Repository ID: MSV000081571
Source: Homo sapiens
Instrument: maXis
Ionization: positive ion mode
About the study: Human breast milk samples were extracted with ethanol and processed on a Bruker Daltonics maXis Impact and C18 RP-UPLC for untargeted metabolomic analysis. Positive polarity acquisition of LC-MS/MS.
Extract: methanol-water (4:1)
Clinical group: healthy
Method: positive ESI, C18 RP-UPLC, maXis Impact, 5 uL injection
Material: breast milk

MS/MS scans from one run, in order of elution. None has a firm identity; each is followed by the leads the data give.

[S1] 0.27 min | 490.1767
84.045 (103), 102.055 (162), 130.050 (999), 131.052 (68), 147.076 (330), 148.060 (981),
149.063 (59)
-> Likely magnesium adduct ion: MgC17H30N4O11+. (p = 0.56)

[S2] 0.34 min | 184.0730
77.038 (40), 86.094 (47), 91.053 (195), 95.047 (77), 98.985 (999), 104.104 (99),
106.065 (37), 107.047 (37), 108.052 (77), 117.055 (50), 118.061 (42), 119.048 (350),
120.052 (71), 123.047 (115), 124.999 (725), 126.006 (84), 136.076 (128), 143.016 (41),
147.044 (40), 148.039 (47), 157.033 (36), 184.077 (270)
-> The ion is C5H15NO4P+. This scan alone may not settle the call. (p = 0.97).
Peaks: 98.985 H4O4P+ (loss of C5H11N) | 124.999 C2H6O4P+ (loss of C3H9N)

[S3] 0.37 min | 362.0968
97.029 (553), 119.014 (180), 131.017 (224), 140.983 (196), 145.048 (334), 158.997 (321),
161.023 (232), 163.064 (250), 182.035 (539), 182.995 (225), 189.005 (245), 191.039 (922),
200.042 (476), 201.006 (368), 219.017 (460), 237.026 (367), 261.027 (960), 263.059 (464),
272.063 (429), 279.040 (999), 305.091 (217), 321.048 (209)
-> Small ions: 97.029 C5H5O2+. No formula scored well. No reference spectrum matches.

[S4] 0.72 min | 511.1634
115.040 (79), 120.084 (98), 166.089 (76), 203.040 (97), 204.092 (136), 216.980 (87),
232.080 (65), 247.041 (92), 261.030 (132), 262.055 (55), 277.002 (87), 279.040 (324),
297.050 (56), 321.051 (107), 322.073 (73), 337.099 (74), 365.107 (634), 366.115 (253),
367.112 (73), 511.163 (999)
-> Ion formula probably C18H32NaO15+. (p = 0.56).
Peaks: 203.040 C4H11O9+ | 247.041 C7H12NaO8+ | 277.002 C5H9O13+ | 337.099 C9H21O13+ (loss of C9H11NaO2) | 511.163 precursor

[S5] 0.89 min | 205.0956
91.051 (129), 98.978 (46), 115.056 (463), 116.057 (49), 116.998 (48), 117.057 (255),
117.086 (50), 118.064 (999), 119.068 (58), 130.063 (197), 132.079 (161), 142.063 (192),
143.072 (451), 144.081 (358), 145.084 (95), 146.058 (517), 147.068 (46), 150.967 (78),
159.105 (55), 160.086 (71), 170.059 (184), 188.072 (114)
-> Mass differences fit H2O + NH3 to 170.059, C2H5NO2 to 130.063. Small ions: 144.081 C10H10N+. No formula scored well. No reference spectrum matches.

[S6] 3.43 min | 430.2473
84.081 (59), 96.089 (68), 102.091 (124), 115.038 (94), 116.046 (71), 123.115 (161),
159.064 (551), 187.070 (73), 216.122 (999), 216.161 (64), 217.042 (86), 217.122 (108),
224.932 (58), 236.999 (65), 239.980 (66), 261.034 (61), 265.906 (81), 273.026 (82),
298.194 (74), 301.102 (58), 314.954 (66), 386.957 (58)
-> Small ions: 115.038 C5H7O3+, 102.091 C5H12NO+, 84.081 C5H10N+. No formula scored well. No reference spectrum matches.

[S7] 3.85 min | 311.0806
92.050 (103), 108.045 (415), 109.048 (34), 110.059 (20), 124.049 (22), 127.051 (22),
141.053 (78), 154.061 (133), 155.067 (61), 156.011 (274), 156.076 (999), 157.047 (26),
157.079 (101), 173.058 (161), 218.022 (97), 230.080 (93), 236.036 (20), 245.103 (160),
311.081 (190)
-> Likely Sulfadimethoxine, COc1cc(NS(=O)(=O)c2ccc(N)cc2)nc(OC)n1 (C12H14N4O4S, [M+H]+). Likely class: Benzene and substituted derivatives. (p = 0.78).
Possible structures for C12H14N4O4S [M+H]+ (probability): Sulfadimethoxine, COc1cc(NS(=O)(=O)c2ccc(N)cc2)nc(OC)n1 0.78 | sulphamoprine, COc1cc(OC)nc(NS(=O)(=O)c2ccc(N)cc2)n1 0.09 | Sulfadoxine, COc1ncnc(NS(=O)(=O)c2ccc(N)cc2)c1OC 0.05 | something else 0.08
Peaks: 92.050 C6H6N+ | 108.045 C6H6NO+ | 154.061 C6H8N3O2+ (loss of C6H7NO2S) | 156.011 C6H6NO2S+ (loss of C6H9N3O2) | 156.076 C6H10N3O2+ (loss of C6H5NO2S) | 218.022 C6H8N3O4S+ (loss of C6H7N) | 245.103 C12H13N4O2+ (loss of H2O2S) | 311.081 precursor

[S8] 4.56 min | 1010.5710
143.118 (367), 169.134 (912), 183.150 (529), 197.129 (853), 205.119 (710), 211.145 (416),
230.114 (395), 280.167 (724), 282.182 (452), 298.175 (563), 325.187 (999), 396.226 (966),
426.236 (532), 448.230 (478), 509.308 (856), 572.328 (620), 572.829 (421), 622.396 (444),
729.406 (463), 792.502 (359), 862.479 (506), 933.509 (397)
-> Small ions: 169.134 C9H17N2O+, 143.118 C7H15N2O+. No formula scored well. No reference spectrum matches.

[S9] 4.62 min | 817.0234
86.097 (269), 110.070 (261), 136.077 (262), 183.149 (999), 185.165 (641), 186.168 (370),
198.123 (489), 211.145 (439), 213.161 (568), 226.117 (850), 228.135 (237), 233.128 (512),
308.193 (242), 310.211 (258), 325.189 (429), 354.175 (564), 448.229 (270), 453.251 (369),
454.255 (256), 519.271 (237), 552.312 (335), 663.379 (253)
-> Small ions: 110.070 C5H8N3+, 86.097 C5H12N+. No formula scored well. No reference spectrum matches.

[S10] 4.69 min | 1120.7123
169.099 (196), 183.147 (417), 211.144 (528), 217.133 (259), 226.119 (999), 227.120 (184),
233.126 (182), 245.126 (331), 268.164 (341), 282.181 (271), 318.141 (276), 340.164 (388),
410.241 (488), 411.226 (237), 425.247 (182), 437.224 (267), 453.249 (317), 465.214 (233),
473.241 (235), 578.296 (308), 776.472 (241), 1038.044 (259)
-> No formula scored well. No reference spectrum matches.

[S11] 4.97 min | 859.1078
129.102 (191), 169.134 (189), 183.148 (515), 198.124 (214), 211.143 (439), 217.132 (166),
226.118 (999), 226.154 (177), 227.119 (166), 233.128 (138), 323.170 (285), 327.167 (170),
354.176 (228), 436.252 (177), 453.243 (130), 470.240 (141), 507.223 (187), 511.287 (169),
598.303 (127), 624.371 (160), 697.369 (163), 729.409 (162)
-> Small ions: 169.134 C9H17N2O+, 129.102 C6H13N2O+. No formula scored well. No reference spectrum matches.

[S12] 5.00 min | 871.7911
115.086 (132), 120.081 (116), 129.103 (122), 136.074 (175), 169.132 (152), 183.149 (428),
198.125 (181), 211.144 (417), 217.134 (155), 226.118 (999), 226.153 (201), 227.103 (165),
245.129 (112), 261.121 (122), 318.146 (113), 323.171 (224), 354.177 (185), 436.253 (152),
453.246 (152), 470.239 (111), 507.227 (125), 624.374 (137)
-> Small ions: 120.081 C8H10N+, 115.086 C5H11N2O+. No formula scored well. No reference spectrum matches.

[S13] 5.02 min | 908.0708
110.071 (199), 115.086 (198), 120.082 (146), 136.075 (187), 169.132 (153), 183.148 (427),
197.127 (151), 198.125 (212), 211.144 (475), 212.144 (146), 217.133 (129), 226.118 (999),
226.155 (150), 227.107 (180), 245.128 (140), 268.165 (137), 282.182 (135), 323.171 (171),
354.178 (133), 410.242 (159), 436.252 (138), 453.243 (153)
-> Small ions: 115.086 C5H11N2O+. No formula scored well. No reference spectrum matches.

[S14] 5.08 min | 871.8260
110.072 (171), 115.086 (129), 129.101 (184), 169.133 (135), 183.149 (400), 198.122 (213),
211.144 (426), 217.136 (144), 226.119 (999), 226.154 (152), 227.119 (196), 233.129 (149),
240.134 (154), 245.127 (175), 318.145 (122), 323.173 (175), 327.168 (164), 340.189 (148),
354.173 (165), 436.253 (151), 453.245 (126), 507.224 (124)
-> Small ions: 115.086 C5H11N2O+. No formula scored well. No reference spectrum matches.

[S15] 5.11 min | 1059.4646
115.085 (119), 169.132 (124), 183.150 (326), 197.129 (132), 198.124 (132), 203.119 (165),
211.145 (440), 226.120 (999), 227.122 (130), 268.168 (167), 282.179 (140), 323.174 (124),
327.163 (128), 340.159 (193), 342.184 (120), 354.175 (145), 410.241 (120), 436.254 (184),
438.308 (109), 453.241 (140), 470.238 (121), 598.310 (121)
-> No formula scored well. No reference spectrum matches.
